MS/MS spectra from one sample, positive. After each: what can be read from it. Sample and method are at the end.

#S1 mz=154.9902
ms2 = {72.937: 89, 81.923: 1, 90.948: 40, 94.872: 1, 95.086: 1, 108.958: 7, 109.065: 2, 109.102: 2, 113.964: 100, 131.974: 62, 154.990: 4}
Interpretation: Reads as inorganic or metal-containing ion. Estimated probability 0.80. Retention time: 465 s.

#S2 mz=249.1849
ms2 = {85.932: 3, 124.074: 4, 129.034: 3, 137.059: (16, "C8H9O2+"), 148.963: 4, 172.951: 3, 193.122: (67, "C12H17O2+"), 203.938: 6, 226.954: 5, 249.185: (100, "C16H25O2+ precursor")}
Interpretation: [M+H]+ of C16H24O2; best candidate, uncertain: 3',5'-Bis(tert-butyl)-4'-hydroxyacetophenone, CC(=O)c1cc(C(C)(C)C)c(O)c(C(C)(C)C)c1. Estimated probability 0.55. Retention time: 449 s.
Ranked candidates for C16H24O2 [M+H]+: 3',5'-Bis(tert-butyl)-4'-hydroxyacetophenone, CC(=O)c1cc(C(C)(C)C)c(O)c(C(C)(C)C)c1, p=55%; none of these, p=45%

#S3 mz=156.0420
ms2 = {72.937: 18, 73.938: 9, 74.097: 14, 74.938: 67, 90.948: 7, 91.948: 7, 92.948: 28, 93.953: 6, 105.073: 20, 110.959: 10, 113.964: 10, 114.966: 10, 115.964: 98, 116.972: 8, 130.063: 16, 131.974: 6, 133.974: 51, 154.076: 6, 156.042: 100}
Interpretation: Reads as inorganic or metal-containing ion. Estimated probability 0.80. Retention time: 423 s.

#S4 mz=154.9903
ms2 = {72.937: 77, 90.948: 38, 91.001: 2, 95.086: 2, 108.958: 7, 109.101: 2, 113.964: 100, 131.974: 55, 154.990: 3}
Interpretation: Reads as inorganic or metal-containing ion. Estimated probability 0.80. Retention time: 435 s.

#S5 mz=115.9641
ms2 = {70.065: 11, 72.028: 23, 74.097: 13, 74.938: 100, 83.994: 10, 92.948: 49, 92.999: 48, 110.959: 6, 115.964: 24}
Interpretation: Not annotated. Retention time: 457 s.

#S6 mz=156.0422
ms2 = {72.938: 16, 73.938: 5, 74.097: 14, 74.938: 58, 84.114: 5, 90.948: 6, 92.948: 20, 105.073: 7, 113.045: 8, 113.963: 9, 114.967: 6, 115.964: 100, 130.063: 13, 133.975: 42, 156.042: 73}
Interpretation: Reads as inorganic or metal-containing ion. Estimated probability 0.80. Retention time: 453 s.

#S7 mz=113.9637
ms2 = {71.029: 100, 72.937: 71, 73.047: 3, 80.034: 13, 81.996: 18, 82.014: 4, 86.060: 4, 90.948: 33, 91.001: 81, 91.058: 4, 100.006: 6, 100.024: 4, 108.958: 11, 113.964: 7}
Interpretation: Probably not a sample metabolite as such: iron adduct ion, FeC2H4NO+. Estimated probability 0.97. Retention time: 433 s.

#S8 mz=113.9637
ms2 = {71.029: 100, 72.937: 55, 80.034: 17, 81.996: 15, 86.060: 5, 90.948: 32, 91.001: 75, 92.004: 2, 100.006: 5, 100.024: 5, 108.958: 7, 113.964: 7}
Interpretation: Probably not a sample metabolite as such: iron adduct ion, FeC2H4NO+. A better scan would help confirm this. Estimated probability 0.95. Retention time: 464 s.

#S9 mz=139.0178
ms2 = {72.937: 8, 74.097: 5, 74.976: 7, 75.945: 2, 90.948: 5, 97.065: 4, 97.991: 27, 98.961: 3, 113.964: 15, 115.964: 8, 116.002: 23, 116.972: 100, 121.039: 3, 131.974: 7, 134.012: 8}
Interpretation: Reads as inorganic or metal-containing ion. Estimated probability 0.80. Retention time: 414 s.

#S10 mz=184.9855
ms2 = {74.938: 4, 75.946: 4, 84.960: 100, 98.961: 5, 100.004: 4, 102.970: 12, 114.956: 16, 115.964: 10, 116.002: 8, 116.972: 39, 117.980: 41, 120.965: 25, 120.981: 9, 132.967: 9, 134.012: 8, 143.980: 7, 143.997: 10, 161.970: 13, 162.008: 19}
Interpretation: Reads as inorganic or metal-containing ion. Estimated probability 0.80. Retention time: 411 s.

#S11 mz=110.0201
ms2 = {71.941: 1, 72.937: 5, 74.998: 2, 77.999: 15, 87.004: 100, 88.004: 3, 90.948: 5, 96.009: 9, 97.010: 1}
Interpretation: Probably not a sample metabolite as such: magnesium adduct ion, MgC2H4N3O+. A better scan would help confirm this. Estimated probability 0.90. Retention time: 417 s.

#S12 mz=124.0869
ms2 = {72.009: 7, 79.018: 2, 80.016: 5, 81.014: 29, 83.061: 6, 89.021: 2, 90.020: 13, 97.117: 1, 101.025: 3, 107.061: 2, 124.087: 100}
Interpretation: Ion formula probably C6H10N3+. Retention time: 409 s.

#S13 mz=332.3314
ms2 = {91.054: (65, "C7H7+"), 187.822: 5, 188.892: 4, 193.786: 4, 240.268: (21, "C16H34N+"), 332.332: (100, "C23H42N+ precursor")}
Interpretation: Tentatively Benzyl-dimethyl-tetradecylammonium, CCCCCCCCCCCCCC[N+](C)(C)Cc1ccccc1 or a related isomer (C23H42N, [M]+). Likely class: Benzene and substituted derivatives. Estimated probability 0.60. Retention time: 450 s.
Ranked candidates: Benzyl-dimethyl-tetradecylammonium, CCCCCCCCCCCCCC[N+](C)(C)Cc1ccccc1 as [M]+, p=60%; Piptamine(antibiotic), CCCCCCCCCCCCCCCN(C)Cc1ccccc1 as [M+H]+, p=6%; N-benzylhexadecan-1-amine, CCCCCCCCCCCCCCCCNCc1ccccc1 as [M+H]+, p=3%; none of these, p=31%

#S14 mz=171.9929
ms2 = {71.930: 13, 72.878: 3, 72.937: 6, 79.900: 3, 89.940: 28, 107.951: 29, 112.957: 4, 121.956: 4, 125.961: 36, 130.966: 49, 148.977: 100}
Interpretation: Reads as inorganic or metal-containing ion. Estimated probability 0.80. Retention time: 439 s.

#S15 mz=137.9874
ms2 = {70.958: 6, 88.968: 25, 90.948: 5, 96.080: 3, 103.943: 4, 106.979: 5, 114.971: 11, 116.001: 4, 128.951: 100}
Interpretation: Reads as inorganic or metal-containing ion. Estimated probability 0.80. Retention time: 408 s.

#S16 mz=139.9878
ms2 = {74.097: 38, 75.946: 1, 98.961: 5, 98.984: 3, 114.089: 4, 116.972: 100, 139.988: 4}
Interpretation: Reads as inorganic or metal-containing ion. A better scan would help confirm this. Estimated probability 0.78. Retention time: 420 s.

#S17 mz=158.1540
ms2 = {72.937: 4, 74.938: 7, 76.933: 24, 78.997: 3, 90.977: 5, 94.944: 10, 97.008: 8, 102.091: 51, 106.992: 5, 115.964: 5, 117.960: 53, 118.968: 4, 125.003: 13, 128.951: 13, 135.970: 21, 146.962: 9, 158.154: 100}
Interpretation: Likely formula C9H19NO ([M+H]+, ion C9H20NO+). Retention time: 460 s.

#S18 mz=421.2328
ms2 = {146.982: (27, "C2H5NaO4P+"), 170.960: 4, 213.051: 4, 221.054: (9, "C6H15NaO5P+"), 321.144: (17, "C12H27NaO6P+"), 421.233: (100, "C18H39NaO7P+ precursor")}
Interpretation: Likely Tri(butoxyethyl)phosphate, CCCCOCCOP(=O)(OCCOCCCC)OCCOCCCC (C18H39O7P, [M+Na]+). Likely class: Organic phosphoric acids and derivatives. Estimated probability 0.72. Retention time: 459 s.
Ranked candidates for C18H39O7P [M+Na]+: Tri(butoxyethyl)phosphate, CCCCOCCOP(=O)(OCCOCCCC)OCCOCCCC, p=77%; none of these, p=23%

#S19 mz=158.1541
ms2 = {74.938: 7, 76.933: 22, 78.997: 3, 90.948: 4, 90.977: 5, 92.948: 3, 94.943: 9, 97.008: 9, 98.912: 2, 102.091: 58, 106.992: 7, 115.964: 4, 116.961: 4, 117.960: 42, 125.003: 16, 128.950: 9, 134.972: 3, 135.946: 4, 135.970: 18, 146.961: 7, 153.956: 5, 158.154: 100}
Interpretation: Likely formula C9H19NO ([M+H]+, ion C9H20NO+). Retention time: 430 s.

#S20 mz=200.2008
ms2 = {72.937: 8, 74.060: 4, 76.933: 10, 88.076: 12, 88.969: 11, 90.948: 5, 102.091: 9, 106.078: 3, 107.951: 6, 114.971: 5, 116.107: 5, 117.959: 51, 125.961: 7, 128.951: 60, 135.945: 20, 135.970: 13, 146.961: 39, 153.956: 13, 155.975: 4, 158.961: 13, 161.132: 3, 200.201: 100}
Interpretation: Ion formula probably C12H26NO+. Some main peaks are unassigned, so the spectrum may be mixed. Retention time: 409 s.

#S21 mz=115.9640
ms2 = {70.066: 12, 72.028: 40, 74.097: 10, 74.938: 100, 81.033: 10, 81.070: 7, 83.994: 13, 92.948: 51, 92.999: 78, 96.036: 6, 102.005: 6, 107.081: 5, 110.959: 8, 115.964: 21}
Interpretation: Unknown. Retention time: 427 s.

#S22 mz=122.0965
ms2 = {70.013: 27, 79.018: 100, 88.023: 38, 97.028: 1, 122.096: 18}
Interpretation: Ion formula probably C8H12N+. The call may need more than this one scan. Some main peaks are unassigned, so the spectrum may be mixed. Retention time: 437 s.

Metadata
Acquired on: Q Exactive
Preparation in this study: Fungal mycelium culture extract, LC-MS/MS on Q Exactive with Scherzo column and inclusion list for leucinostatins and streptomycins; inter-sample blank injections.
Study design: Validation of annotations of leucinostatins and streptomycins in culture extracts of a fungal symbiont (Penicillium/Ampelomyces). Authentic compounds were co-injected with the extract, with blank injections between samples.
Method: Q Exactive, Scherzo column
Run type: standard
Data set: Fungal symbiont annotation validation
Accession: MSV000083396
